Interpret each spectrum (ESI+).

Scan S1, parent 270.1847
172.112 <55>(C12H14N+) 212.143 <101>(C15H18N+) 214.159 <999>(C15H20N+) 270.185 <370>(C18H24NO+ (precursor))
Annotation: Ion C18H24NO+, likely [M+H]+ of C18H23NO; structure open. Class: Indoles and derivatives. Confidence 0.88. Retention 5.6 min.

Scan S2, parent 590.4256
85.101 <197>(C6H13+) 87.044 <145>(C4H7O2+) 89.060 <999> 121.065 <317>(C8H9O+) 133.086 <781> 147.080 <128>(C10H11O+) 149.096 <96>(C10H13O+) 165.091 <203>(C10H13O2+)
177.112 <224> 247.206 <261>(C17H27O+) 291.231 <449>(C19H31O2+) 335.258 <82> 447.259 <115>(C22H39O9+) 573.400 <196>(C31H57O9+)
Annotation: Tentatively CCCCCCCCCc1ccc(OCCOCCOCCOCCOCCOCCOCCOCCO)cc1 or a related isomer (C31H56O9, [M+NH4]+). Confidence 0.52. Retention 5.6 min.
Chance of each structure for C31H56O9 [M+NH4]+: CCCCCCCCCc1ccc(OCCOCCOCCOCCOCCOCCOCCOCCO)cc1, p=0.30; CCCCCCC(C)(C)c1ccc(OCCOCCOCCOCCOCCOCCOCCOCCO)cc1, p=0.20; other, p=0.50

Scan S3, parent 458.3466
85.101 <205>(C6H13+) 89.060 <773> 93.070 <61>(C7H9+) 119.086 <58>(C9H11+) 121.065 <679>(C8H9O+) 133.086 <558> 147.080 <104>(C10H11O+) 165.091 <460>(C10H13O2+)
177.112 <86> 209.117 <204>(C12H17O3+) 247.205 <171>(C17H27O+) 291.231 <204> 315.180 <999>(C16H27O6+) 441.321 <291>(C25H45O6+)
Annotation: Tentatively CCCCCCCCCc1ccc(OCCOCCOCCOCCOCCO)cc1 or a related isomer (C25H44O6, [M+NH4]+). Class: Benzene and substituted derivatives. Confidence 0.51. Retention 5.6 min.
Chance of each structure for C25H44O6 [M+NH4]+: CCCCCCC(C)(C)c1ccc(OCCOCCOCCOCCOCCO)cc1, p=0.28; CCCCCCCCCc1ccc(OCCOCCOCCOCCOCCO)cc1, p=0.14; other, p=0.58

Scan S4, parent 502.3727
85.101 <201>(C6H13+) 87.044 <74>(C4H7O2+) 89.060 <999> 121.065 <547>(C8H9O+) 133.086 <648> 147.080 <136>(C10H11O+) 149.096 <104>(C10H13O+) 165.091 <431>(C10H13O2+)
177.112 <181> 209.117 <148>(C12H17O3+) 247.205 <209>(C17H27O+) 291.231 <422> 359.206 <568>(C18H31O7+) 485.347 <298>(C27H49O7+)
Annotation: Tentatively CCCCCCCCCc1ccc(OCCOCCOCCOCCOCCOCCO)cc1 or a related isomer (C27H48O7, [M+NH4]+). Class: Benzene and substituted derivatives. Confidence 0.51. Retention 5.6 min.
Chance of each structure for C27H48O7 [M+NH4]+: CCCCCCC(C)(C)c1ccc(OCCOCCOCCOCCOCCOCCO)cc1, p=0.21; CCCCCCCCCc1ccc(OCCOCCOCCOCCOCCOCCO)cc1, p=0.14; other, p=0.65

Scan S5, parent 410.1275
105.070 <999>(C8H9+) 133.101 <33> 153.046 <57>(C9H10Cl+) 181.041 <56>(C10H10ClO+) 217.018 <448>(C10H11Cl2O+) 242.013 <34> 260.023 <55>(C11H12Cl2NO2+) 356.141 <116>(C21H23ClNO2+)
410.128 <797>(C21H26Cl2NO3+ (precursor))
Annotation: Ion C21H26Cl2NO3+, likely [M+H]+ of C21H25Cl2NO3; structure open. Confidence 0.87. Retention 5.6 min.

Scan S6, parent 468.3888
89.060 <999> 133.086 <636> 177.112 <185> 239.149 <36> 283.175 <756>(C12H27O7+) 427.225 <64>
Annotation: Ion C24H54NO7+, likely [M+NH4]+ of C24H50O7; structure open. Class: Organooxygen compounds. Confidence 0.84. Retention 5.7 min.
Chance of each structure for C24H50O7 [M+NH4]+: Hexaethylene glycol monododecyl ether, CCCCCCCCCCCCOCCOCCOCCOCCOCCOCCO, p=0.38; CCCCCCCCCCC(C)OCCOCCOCCOCCOCCOCCO (in silico), p=0.05; other, p=0.57

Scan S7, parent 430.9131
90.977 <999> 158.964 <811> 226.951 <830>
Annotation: Reads as salt cluster ion (C6H6O12Na7+). Confidence 0.84. Retention 5.7 min.

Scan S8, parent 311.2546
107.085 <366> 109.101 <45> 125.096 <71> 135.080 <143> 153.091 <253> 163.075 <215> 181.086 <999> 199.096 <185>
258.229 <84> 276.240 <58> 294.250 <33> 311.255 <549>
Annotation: The ion is C17H36NaO3+. This ion alone may not settle the call. Retention 5.7 min.

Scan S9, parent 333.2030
85.101 <108>(C6H13+) 89.060 <141> 128.953 <32> 133.086 <34> 151.096 <98>(C6H15O4+) 171.116 <53>(C13H15+) 181.101 <20>(C14H13+) 185.153 <23>(C11H21O2+)
199.112 <51> 209.096 <25> 221.079 <166>(C10H14NaO4+) 227.107 <87> 259.132 <10> 333.203 <999>(C18H30NaO4+ (precursor))
Annotation: Best ion formula, uncertain: C18H30NaO4+. This ion alone may not settle the call. Confidence 0.76. Retention 5.8 min.

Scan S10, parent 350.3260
85.101 <368>(C6H13+) 89.060 <696> 99.117 <47>(C7H15+) 107.070 <45>(C4H11O3+) 133.086 <206> 151.096 <999>(C6H15O4+) 155.043 <34> 185.154 <236>(C11H21O2+)
200.065 <246> 219.175 <49> 333.299 <228>(C19H41O4+)
Annotation: Tentatively 2-[2-(2-tridecoxyethoxy)ethoxy]ethanol, CCCCCCCCCCCCCOCCOCCOCCO or a related isomer (C19H40O4, [M+NH4]+). Confidence 0.56. Retention 5.8 min.
Chance of each structure for C19H40O4 [M+NH4]+: 2-[2-(2-tridecoxyethoxy)ethoxy]ethanol, CCCCCCCCCCCCCOCCOCCOCCO, p=0.56; other, p=0.44

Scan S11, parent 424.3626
85.101 <166>(C6H13+) 89.060 <999> 90.977 <34> 107.070 <33> 133.086 <585> 151.097 <32> 177.112 <124> 195.123 <38>
220.934 <41> 239.148 <246>(C10H23O6+) 257.247 <70> 407.336 <323>(C22H47O6+)
Annotation: Likely Laureth-5, CCCCCCCCCCCCOCCOCCOCCOCCOCCO or a close isomer (C22H46O6, [M+NH4]+). Confidence 0.82. Retention 5.8 min.
Chance of each structure for C22H46O6 [M+NH4]+: Laureth-5, CCCCCCCCCCCCOCCOCCOCCOCCOCCO, p=0.82; other, p=0.18

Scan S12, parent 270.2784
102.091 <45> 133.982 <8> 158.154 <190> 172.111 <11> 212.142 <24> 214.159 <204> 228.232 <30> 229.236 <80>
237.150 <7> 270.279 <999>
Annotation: Best ion formula, uncertain: C17H36NO+. Retention 5.8 min.

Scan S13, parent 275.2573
85.101 <296>(C6H13+) 89.060 <999> 107.070 <786>(C4H11O3+) 257.226 <36>
Annotation: Likely 2-(2-dodecoxyethoxy)ethanol, CCCCCCCCCCCCOCCOCCO or a close isomer (C16H34O3, [M+H]+). Class: Organooxygen compounds. Confidence 0.76. Retention 5.8 min.
Chance of each structure for C16H34O3 [M+H]+: 2-(2-dodecoxyethoxy)ethanol, CCCCCCCCCCCCOCCOCCO, p=0.76; other, p=0.24

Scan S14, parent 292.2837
85.101 <186>(C6H13+) 89.060 <679> 107.070 <999>(C4H11O3+) 275.258 <220>(C16H35O3+)
Annotation: Tentatively 2-(2-dodecoxyethoxy)ethanol, CCCCCCCCCCCCOCCOCCO or a related isomer (C16H34O3, [M+NH4]+). Class: Organooxygen compounds. Confidence 0.54. Retention 5.8 min.
Chance of each structure for C16H34O3 [M+NH4]+: 2-(2-dodecoxyethoxy)ethanol, CCCCCCCCCCCCOCCOCCO, p=0.54; 2-[2-(10-methylundecoxy)ethoxy]ethanol, CC(C)CCCCCCCCCOCCOCCO, p=0.04; 2-[2-(9-methylundecoxy)ethoxy]ethanol, CCC(C)CCCCCCCCOCCOCCO, p=0.03; other, p=0.39

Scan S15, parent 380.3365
85.101 <155>(C6H13+) 89.060 <999> 90.976 <35> 107.070 <83>(C4H11O3+) 107.967 <66> 133.086 <425> 151.096 <70>(C6H15O4+) 177.112 <83>
195.122 <546>(C8H19O5+) 363.310 <456>(C20H43O5+)
Annotation: Likely 3,6,9,12-Tetraoxatetracosan-1-ol, CCCCCCCCCCCCOCCOCCOCCOCCO or a close isomer (C20H42O5, [M+NH4]+). Confidence 0.83. Retention 5.8 min.
Chance of each structure for C20H42O5 [M+NH4]+: 3,6,9,12-Tetraoxatetracosan-1-ol, CCCCCCCCCCCCOCCOCCOCCOCCO, p=0.83; 2-[2-[2-[2-(3-methylundecoxy)ethoxy]ethoxy]ethoxy]ethanol, CCCCCCCCC(C)CCOCCOCCOCCOCCO, p=0.06; other, p=0.11

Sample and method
Organism or sample type: Homo sapiens
Acquired on: Q Exactive
Run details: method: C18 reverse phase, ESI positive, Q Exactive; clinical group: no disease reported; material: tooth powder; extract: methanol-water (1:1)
Data set: phase2 1000 teeth
